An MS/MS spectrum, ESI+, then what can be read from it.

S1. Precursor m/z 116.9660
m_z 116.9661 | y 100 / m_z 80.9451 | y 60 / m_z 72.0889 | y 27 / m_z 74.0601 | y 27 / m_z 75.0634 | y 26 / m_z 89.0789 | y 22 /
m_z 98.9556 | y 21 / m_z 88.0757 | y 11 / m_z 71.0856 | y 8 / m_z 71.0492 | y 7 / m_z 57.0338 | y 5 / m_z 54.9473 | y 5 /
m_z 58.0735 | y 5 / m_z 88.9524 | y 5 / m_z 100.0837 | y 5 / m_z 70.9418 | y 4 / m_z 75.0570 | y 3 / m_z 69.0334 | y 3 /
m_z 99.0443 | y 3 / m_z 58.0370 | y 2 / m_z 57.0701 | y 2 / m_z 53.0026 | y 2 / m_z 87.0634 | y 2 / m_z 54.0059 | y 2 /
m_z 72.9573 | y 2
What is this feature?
Mass differences fit H2O to 98.9556, 2 H2O to 80.9451. Retention time: 98 s.

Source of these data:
Instrument: Q Exactive
Study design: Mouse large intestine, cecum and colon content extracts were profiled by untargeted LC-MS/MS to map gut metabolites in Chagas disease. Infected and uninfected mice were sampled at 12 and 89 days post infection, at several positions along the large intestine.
Sample metadata: method: reverse phase C8, positive ESI, Q Exactive Plus, ddMS2; run type: blank
Project: Mice GIMap Large-Intestine Positive
Repository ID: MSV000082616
